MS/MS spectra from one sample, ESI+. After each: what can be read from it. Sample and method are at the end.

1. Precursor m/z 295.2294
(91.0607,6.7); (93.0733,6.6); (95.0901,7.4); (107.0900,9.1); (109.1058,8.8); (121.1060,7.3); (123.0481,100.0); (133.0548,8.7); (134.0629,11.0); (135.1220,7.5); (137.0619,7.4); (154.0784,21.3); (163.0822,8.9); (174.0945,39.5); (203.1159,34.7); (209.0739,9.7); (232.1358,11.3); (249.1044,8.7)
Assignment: Tentative composition C18H31O3+. Possibly formed in the source. Some main peaks are unassigned, so the spectrum may be mixed. RT 328 s.

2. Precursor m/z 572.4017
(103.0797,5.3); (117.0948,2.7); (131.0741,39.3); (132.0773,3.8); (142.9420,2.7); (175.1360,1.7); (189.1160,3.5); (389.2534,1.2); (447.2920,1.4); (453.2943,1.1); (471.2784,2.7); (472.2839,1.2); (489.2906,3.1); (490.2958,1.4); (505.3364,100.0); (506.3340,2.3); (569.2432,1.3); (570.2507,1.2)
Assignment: Tentative composition C27H58NO11+. This scan alone may not settle the call. RT 329 s.

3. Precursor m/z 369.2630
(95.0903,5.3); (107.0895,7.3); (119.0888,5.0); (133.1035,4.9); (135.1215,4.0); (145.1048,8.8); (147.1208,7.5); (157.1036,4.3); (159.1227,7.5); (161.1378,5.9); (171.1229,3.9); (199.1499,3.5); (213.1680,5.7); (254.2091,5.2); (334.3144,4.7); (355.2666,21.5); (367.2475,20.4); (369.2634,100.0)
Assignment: Tentative composition C19H38NaO5+. This ion alone may not settle the call. RT 331 s.

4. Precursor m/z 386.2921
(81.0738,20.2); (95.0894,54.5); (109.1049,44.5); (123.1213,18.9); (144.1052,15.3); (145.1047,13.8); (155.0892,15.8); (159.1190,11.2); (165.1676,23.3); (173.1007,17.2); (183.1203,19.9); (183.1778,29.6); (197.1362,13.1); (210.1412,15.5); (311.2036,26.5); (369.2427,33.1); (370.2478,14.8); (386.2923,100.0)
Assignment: The ion is C21H40NO5+. This scan alone may not settle the call. Some main peaks are unassigned, so the spectrum may be mixed. RT 332 s.

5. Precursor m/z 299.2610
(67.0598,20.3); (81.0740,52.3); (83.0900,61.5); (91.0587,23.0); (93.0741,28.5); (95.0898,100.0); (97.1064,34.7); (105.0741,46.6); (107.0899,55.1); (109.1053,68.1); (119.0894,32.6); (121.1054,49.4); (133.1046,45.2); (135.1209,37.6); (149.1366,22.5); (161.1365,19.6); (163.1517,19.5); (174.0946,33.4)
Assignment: Tentative composition C18H35O3+. This ion alone may not settle the call. Some main peaks are unassigned, so the spectrum may be mixed. RT 334 s.

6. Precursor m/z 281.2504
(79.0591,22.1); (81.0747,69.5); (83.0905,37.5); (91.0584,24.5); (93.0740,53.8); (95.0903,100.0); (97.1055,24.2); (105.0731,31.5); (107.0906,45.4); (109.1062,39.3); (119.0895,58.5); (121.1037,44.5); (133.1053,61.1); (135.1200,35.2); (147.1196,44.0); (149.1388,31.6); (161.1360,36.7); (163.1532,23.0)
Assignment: The ion is C18H33O2+. Some main peaks are unassigned, so the spectrum may be mixed. RT 335 s.

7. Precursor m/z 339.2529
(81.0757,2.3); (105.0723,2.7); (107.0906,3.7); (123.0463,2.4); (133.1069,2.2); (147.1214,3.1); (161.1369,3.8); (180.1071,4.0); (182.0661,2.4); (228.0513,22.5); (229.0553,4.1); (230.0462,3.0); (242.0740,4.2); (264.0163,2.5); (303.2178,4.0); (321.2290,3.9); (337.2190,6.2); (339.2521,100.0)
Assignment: The ion is C18H36NaO4+. This ion alone may not settle the call. RT 335 s.

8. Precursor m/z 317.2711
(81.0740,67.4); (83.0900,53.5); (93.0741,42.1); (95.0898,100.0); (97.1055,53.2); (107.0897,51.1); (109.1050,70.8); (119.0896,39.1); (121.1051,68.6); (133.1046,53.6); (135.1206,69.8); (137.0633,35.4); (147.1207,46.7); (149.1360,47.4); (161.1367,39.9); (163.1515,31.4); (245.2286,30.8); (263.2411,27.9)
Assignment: C18H37O4+; most likely C18H36O4 as [M+H]+. No structure assigned. Some main peaks are unassigned, so the spectrum may be mixed. RT 335 s.

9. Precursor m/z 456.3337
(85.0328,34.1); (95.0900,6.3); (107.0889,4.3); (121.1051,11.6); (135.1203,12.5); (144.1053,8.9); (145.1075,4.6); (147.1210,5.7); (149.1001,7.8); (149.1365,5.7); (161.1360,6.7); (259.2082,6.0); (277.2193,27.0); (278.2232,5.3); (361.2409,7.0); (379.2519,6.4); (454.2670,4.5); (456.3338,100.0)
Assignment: Tentative composition C25H46NO6+. This scan alone may not settle the call. RT 337 s.

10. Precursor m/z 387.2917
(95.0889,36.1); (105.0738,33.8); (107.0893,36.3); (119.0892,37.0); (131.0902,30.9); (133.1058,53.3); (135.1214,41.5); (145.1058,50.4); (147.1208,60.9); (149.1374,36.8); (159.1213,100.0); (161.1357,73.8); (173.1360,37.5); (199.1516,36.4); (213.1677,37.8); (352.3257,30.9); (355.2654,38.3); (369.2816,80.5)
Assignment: The ion is C25H39O3+. This scan alone may not settle the call. Some main peaks are unassigned, so the spectrum may be mixed. RT 341 s.

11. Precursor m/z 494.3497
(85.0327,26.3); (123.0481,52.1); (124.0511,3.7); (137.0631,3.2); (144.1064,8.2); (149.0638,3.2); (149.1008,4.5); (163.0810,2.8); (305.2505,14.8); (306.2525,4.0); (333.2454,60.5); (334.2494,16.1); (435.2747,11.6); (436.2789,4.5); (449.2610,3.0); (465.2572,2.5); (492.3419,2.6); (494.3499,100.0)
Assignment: Tentative composition C28H48NO6+. This scan alone may not settle the call. RT 341 s.

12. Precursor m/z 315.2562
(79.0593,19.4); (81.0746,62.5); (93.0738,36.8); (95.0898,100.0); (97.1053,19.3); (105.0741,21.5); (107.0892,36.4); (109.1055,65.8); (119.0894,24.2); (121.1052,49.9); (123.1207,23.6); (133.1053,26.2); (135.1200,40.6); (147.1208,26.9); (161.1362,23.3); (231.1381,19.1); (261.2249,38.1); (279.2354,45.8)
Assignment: C18H35O4+; most likely C18H34O4 as [M+H]+. No structure assigned. Some main peaks are unassigned, so the spectrum may be mixed. RT 343 s.

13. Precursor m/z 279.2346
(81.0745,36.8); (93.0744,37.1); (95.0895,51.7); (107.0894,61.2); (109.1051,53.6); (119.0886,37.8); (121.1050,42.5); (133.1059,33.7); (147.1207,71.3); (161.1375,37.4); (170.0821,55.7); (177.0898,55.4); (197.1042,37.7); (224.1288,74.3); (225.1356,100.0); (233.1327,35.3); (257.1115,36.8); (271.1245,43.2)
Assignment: Tentative composition C18H31O2+. This ion alone may not settle the call. Some main peaks are unassigned, so the spectrum may be mixed. RT 346 s.

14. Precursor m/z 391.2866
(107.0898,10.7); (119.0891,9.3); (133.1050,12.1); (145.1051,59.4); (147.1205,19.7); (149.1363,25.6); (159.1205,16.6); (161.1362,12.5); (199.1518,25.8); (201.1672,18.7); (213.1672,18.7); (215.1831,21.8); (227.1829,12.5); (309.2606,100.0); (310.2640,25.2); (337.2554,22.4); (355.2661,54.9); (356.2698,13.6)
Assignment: The ion is C24H39O4+. This scan alone may not settle the call. Some main peaks are unassigned, so the spectrum may be mixed. RT 347 s.

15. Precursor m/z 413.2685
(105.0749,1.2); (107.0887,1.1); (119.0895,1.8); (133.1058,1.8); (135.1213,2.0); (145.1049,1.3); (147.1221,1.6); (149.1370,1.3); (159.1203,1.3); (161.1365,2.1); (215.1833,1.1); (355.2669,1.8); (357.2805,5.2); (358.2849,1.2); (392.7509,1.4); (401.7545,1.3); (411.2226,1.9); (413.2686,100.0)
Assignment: C24H38NaO4+; most likely C24H38O4 as [M+Na]+. No structure assigned. RT 348 s.

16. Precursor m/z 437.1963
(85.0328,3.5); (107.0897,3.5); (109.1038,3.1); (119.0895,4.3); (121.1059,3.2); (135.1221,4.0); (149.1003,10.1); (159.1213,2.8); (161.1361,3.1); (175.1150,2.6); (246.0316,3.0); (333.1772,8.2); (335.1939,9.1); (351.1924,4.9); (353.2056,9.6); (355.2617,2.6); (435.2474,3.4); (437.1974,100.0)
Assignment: Tentative composition C24H30NaO6+. This ion alone may not settle the call. RT 356 s.

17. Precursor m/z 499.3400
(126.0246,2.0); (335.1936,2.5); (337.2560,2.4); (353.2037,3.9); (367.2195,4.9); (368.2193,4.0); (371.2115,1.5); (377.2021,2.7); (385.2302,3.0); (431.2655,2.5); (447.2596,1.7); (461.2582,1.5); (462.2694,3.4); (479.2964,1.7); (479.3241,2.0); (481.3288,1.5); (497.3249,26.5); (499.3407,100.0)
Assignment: Tentative composition C29H48NaO5+. This scan alone may not settle the call. RT 356 s.

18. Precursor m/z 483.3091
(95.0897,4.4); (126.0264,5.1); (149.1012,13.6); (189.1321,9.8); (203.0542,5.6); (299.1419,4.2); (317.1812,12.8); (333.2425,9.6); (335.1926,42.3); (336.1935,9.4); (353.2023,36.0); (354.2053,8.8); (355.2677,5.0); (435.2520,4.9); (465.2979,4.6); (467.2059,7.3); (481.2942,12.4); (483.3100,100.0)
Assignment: Mass differences fit H2O to 465.2979. RT 358 s.

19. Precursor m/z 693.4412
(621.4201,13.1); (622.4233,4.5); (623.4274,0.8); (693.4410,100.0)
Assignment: Tentative composition C33H66NaO13+. This ion alone may not settle the call. (p = 0.53). RT 361 s.
Fragment ions: 693.4410 C33H66NaO13+ precursor | 621.4201 C30H62NaO11+ (C3H4O2 lost)

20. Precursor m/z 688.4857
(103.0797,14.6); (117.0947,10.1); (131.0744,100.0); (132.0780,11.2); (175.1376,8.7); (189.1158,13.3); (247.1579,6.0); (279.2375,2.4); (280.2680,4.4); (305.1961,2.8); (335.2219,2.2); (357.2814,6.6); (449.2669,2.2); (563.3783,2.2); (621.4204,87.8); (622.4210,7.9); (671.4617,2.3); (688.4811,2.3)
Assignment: Tentative composition C33H70NO13+. This scan alone may not settle the call. RT 363 s.

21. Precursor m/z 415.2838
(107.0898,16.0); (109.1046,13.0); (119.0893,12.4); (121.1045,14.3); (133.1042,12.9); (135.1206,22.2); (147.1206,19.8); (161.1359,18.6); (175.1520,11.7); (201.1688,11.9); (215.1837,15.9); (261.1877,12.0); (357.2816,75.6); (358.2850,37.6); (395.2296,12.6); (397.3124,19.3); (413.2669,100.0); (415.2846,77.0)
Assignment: The ion is C24H40NaO4+. This scan alone may not settle the call. RT 371 s.

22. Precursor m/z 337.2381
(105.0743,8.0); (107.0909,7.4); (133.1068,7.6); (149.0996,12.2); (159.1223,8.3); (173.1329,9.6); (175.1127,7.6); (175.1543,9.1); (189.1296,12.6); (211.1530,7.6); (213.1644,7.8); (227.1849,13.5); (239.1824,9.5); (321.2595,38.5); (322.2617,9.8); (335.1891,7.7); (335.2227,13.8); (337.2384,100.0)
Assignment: Tentative composition C20H33O4+. This scan alone may not settle the call. RT 372 s.

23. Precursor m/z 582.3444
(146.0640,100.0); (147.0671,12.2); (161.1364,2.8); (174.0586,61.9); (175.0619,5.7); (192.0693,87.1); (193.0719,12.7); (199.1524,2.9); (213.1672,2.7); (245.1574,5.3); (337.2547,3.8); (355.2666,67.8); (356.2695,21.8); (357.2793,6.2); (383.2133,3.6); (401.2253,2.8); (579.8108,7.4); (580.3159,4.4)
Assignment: Tentative composition C34H48NO7+. This scan alone may not settle the call. Some main peaks are unassigned, so the spectrum may be mixed. RT 372 s.

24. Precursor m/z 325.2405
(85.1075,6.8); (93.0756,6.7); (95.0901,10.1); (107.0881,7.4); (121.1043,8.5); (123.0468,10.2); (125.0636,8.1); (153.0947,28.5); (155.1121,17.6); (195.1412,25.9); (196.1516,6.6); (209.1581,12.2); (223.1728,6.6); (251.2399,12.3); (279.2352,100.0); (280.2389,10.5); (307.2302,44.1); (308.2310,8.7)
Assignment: Mass differences fit H2O to 307.2302, CH2O2 to 279.2352, C2H2O3 to 251.2399. RT 375 s.

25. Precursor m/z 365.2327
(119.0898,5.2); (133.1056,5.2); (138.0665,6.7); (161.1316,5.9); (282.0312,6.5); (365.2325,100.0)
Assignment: Tentative composition C19H34NaO5+. This ion alone may not settle the call. RT 378 s.

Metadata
Organism: Mus musculus
MS platform: impact
Extract: 50% methanol
Time: day 21 post-infection
Infection phase: post
Material: feces
Treatment: Trypanosoma cruzi infection (CL+Luc)
Health: Chagas disease (infected)
Latitude and longitude as deposited: 32.84 N, 117.26 W
Method: LC-MS C18 positive ESI, maXis Impact
MassIVE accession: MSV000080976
